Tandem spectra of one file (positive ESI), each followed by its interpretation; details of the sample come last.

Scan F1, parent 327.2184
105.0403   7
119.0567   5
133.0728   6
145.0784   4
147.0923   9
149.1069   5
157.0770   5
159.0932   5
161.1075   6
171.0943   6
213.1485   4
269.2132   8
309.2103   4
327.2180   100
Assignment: Small ions: 161.1075 C10H13N2+, 149.1069 C9H13N2+. It comes off at 5.0 min.

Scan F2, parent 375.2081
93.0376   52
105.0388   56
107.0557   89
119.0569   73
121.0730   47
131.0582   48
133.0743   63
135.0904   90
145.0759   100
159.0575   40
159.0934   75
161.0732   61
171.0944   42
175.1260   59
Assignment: Small ions: 145.0759 C9H9N2+. It comes off at 5.2 min.

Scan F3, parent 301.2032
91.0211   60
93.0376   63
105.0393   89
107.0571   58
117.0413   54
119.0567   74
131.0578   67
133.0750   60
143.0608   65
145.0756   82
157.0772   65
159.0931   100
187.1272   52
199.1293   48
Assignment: Small ions: 145.0756 C9H9N2+, 143.0608 C9H7N2+. It comes off at 5.2 min.

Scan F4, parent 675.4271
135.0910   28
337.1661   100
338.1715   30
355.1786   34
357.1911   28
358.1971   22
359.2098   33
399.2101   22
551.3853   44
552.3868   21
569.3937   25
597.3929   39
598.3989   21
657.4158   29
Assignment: Neutral losses: H2O to 657.4158. It comes off at 5.4 min.

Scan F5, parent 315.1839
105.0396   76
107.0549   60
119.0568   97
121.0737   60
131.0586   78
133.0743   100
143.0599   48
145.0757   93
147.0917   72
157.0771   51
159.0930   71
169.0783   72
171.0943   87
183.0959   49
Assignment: Small ions: 147.0917 C9H11N2+, 145.0757 C9H9N2+, 143.0599 C9H7N2+. It comes off at 5.5 min.

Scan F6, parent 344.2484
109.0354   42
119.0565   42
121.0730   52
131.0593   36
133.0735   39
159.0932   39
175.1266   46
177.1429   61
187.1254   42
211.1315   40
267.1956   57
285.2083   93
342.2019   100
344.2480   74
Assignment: Not annotated. It comes off at 5.6 min.

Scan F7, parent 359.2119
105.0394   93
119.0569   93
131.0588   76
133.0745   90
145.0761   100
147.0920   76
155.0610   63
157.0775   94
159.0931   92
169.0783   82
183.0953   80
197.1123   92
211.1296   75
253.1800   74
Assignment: Small ions: 147.0920 C9H11N2+, 145.0761 C9H9N2+. It comes off at 5.7 min.

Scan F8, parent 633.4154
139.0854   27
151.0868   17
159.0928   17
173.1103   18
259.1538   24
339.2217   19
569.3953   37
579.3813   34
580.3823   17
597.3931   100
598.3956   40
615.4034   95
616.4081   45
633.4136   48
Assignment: Composition C40H57O6+; not identified further. This ion alone may not settle the call. It comes off at 5.9 min.

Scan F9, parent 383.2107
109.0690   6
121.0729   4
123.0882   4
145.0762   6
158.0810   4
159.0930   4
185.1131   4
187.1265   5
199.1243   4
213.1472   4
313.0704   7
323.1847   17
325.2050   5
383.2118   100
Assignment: Small ions: 158.0810 C7H12NO3+, 145.0762 C9H9N2+. It comes off at 5.9 min.

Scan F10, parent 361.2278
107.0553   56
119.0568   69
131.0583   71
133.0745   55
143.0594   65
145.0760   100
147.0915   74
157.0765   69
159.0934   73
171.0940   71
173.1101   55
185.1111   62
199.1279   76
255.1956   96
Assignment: Small ions: 157.0765 C10H9N2+, 147.0915 C9H11N2+, 145.0760 C9H9N2+. It comes off at 6.0 min.

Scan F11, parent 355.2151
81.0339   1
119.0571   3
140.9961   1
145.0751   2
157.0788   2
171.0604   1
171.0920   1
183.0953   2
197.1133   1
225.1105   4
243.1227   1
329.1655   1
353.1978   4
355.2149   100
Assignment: Small ions: 171.0920 C11H11N2+, 81.0339 C5H5O+. It comes off at 6.1 min.

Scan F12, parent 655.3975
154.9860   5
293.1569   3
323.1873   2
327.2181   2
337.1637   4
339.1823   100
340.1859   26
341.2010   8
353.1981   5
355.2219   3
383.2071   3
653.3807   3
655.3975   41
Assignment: Composition C40H56NaO6+; not identified further. It comes off at 6.1 min.

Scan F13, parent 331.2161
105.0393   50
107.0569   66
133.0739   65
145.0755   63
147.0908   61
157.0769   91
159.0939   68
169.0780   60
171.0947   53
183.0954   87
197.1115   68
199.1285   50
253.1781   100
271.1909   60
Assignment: No confident match or formula. It comes off at 6.2 min.

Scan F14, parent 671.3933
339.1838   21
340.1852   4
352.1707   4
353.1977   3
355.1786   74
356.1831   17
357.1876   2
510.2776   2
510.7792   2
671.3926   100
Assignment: Best ion formula, uncertain: C40H56NaO7+. This ion alone may not settle the call. It comes off at 6.3 min.

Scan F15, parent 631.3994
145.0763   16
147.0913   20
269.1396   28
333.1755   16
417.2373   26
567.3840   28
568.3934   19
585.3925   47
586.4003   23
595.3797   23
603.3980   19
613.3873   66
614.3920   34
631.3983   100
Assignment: Neutral losses: H2O to 613.3873, CH2O2 to 585.3925. Small ions: 147.0913 C9H11N2+, 145.0763 C9H9N2+. It comes off at 6.3 min.

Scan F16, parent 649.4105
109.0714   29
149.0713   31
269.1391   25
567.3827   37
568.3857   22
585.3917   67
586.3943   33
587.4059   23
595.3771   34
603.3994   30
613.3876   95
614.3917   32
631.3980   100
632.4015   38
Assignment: Best ion formula, uncertain: C40H57O7+. It comes off at 6.3 min.

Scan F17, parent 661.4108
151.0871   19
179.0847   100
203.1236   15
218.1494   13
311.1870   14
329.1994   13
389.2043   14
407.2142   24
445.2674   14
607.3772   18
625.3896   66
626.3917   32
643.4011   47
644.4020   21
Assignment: Neutral losses: 2 H2O to 625.3896, 3 H2O to 607.3772. Small ions: 151.0871 C8H11N2O+. It comes off at 6.5 min.

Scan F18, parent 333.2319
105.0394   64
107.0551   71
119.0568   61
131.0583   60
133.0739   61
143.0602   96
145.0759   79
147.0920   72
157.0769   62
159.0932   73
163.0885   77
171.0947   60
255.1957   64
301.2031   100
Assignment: Small ions: 147.0920 C9H11N2+, 145.0759 C9H9N2+, 143.0602 C9H7N2+. It comes off at 6.6 min.

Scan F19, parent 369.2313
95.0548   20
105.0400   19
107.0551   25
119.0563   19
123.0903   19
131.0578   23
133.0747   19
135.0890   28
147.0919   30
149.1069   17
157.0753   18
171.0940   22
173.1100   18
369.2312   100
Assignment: Small ions: 149.1069 C9H13N2+, 147.0919 C9H11N2+. It comes off at 6.6 min.

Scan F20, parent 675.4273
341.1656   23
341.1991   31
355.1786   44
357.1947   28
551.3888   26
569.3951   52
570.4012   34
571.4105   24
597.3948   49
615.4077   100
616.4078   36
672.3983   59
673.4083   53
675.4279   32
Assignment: Best ion formula, uncertain: C42H59O7+. It comes off at 6.7 min.

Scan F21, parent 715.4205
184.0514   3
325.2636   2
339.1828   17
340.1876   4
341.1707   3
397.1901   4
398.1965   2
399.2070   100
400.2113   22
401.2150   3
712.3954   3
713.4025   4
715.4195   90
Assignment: Best ion formula, uncertain: C42H60NaO8+. This ion alone may not settle the call. It comes off at 6.8 min.

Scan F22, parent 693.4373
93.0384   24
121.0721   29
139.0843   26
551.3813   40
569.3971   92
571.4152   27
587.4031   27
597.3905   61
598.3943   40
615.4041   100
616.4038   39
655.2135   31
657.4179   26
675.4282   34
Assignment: Best ion formula, uncertain: C42H61O8+. This scan alone may not settle the call. Some main peaks are unassigned, so the spectrum may be mixed. It comes off at 6.8 min.

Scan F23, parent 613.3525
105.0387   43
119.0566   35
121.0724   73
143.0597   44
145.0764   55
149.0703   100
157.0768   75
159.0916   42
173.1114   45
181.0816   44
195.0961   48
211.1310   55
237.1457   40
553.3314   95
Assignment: Neutral losses: C2H4O2 to 553.3314. Small ions: 159.0916 C10H11N2+, 145.0764 C9H9N2+. It comes off at 6.9 min.

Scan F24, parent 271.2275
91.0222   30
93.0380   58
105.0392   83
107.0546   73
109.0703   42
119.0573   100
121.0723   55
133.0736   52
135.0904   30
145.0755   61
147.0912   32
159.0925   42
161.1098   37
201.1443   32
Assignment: No confident match or formula. It comes off at 6.9 min.

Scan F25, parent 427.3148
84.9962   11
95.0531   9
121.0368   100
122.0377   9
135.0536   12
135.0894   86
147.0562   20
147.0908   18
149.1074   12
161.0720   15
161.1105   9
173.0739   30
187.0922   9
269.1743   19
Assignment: Small ions: 149.1074 C9H13N2+. It comes off at 6.9 min.

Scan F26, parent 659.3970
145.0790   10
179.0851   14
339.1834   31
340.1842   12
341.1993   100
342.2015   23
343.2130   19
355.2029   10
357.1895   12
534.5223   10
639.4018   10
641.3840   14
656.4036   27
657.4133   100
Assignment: Neutral losses: H2O to 641.3840. It comes off at 7.0 min.

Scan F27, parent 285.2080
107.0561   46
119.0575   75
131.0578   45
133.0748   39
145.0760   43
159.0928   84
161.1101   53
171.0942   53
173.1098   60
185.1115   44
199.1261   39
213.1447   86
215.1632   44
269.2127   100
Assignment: Small ions: 145.0760 C9H9N2+. It comes off at 7.1 min.

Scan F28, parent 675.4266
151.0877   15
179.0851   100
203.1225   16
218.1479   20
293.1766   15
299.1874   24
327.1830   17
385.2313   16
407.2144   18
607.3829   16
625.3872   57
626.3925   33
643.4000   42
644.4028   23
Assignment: Neutral losses: CH4O to 643.4000. It comes off at 7.5 min.

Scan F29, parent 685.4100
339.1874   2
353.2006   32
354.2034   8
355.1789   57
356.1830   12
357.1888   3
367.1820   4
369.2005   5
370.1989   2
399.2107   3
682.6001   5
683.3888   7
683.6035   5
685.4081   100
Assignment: Best ion formula, uncertain: C41H58NaO7+. This ion alone may not settle the call. It comes off at 7.6 min.

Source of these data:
Organism or sample type: Lobophytum sp.
Mass spectrometer: maXis
Material: soft coral extract
Title: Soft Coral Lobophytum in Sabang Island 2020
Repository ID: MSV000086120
